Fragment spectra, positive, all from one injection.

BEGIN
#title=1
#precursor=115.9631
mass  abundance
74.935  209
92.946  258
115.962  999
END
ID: Reads as inorganic or metal-containing ion. This scan alone may not settle the call. Estimated probability 0.76. Eluted at 10.7 min.

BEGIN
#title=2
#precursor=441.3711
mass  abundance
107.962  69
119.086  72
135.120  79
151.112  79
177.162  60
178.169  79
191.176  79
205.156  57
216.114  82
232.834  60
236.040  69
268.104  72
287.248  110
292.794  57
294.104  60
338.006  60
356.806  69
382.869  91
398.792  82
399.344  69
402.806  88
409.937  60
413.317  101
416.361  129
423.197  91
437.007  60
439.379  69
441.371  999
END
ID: Ion formula probably C30H49O2+. This scan alone may not settle the call. Eluted at 10.8 min.

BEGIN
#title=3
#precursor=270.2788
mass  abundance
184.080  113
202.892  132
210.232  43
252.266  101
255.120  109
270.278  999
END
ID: Ion formula probably C17H36NO+. Eluted at 10.9 min.

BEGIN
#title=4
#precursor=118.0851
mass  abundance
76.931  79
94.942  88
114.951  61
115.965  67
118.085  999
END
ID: Ion formula probably C5H12NO2+. This scan alone may not settle the call. Eluted at 11.0 min.

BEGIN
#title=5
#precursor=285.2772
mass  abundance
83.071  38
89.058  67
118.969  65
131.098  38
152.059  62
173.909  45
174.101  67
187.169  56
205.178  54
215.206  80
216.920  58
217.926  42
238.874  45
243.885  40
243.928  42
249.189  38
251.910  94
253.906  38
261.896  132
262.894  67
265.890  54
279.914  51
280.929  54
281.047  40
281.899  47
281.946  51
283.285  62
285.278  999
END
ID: Ion formula probably C18H37O2+. This scan alone may not settle the call. Eluted at 11.0 min.

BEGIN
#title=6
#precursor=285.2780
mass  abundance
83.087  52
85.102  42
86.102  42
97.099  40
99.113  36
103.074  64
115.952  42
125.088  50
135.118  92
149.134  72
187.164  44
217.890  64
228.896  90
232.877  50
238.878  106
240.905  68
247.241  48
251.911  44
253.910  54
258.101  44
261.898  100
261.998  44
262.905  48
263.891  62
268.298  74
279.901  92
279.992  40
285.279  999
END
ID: Ion formula probably C18H37O2+. This scan alone may not settle the call. Eluted at 11.0 min.

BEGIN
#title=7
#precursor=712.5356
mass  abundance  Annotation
83.902  61
131.085  87  C10H11+
145.050  67  C6H9O4+
231.216  70
232.212  117
246.220  63  C17H28N+
248.239  134  C17H30N+
249.238  92
260.206  84
260.236  999  C18H30N+
261.239  142
278.249  162  C18H32NO+
331.228  53  C21H31O3+
359.308  55
502.462  124  C33H60NO2+
514.455  159
515.462  61
516.478  66  C34H62NO2+
532.472  762  C34H62NO3+
532.912  61
533.475  253
550.478  200  C34H64NO4+
694.429  67
694.526  944  C40H72NO8+ (loss of H2O)
695.529  235
696.532  58
709.620  63
712.541  96  precursor
END
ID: Tentatively the lipid HexCer 34:3;O3 (C40H73NO9, [M+H]+). Estimated probability 0.66. Eluted at 11.1 min.

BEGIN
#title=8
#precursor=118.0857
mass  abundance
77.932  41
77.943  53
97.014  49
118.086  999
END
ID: Ion formula probably C5H12NO2+. Eluted at 11.2 min.

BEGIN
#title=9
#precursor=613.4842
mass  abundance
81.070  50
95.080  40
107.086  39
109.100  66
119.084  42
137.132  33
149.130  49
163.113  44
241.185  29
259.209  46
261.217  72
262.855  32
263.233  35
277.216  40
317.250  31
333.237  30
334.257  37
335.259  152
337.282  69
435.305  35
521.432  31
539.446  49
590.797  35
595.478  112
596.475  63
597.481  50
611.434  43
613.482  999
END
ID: Ion formula probably C39H65O5+. Eluted at 11.2 min.

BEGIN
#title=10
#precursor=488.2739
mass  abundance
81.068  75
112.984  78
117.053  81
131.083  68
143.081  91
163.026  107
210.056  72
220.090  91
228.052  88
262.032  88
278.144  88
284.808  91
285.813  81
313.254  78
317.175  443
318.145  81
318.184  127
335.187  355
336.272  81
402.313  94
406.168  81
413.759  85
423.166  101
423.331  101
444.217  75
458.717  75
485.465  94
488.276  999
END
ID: Small ions: 117.053 C5H9O3+. Formula: undetermined. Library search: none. Eluted at 11.2 min.

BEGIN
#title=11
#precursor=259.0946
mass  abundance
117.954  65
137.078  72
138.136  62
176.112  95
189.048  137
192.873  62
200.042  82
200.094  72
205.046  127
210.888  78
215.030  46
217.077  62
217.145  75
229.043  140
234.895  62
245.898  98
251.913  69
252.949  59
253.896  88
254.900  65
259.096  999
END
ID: Ion formula probably C15H15O4+. This scan alone may not settle the call. Eluted at 11.2 min.

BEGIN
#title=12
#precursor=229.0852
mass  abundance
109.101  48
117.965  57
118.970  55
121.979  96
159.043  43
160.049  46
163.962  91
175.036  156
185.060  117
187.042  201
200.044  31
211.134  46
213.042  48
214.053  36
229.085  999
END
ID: The ion is C14H13O3+. This scan alone may not settle the call. Eluted at 11.3 min.

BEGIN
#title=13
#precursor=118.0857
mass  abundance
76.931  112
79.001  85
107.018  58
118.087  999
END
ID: Ion formula probably C5H12NO2+. Eluted at 11.3 min.

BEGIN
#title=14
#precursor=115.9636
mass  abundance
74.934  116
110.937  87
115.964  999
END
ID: Reads as inorganic or metal-containing ion. This scan alone may not settle the call. Estimated probability 0.78. Eluted at 11.3 min.

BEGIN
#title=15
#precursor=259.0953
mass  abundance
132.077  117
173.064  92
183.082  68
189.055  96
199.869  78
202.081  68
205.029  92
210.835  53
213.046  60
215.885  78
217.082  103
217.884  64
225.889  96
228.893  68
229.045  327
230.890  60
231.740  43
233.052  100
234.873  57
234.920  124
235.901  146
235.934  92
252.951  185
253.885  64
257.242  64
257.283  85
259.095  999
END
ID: The ion is C15H15O4+. This scan alone may not settle the call. Eluted at 11.3 min.

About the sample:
Organism or sample type: Citrus sinensis
MS platform: maXis 4G
Preparation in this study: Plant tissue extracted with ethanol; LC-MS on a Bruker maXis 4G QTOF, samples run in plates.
Sample: material: Budwood; genotype: rootstock: Swingle; health: Sick; hlb disease rating: 4; strain: Valencia
Study: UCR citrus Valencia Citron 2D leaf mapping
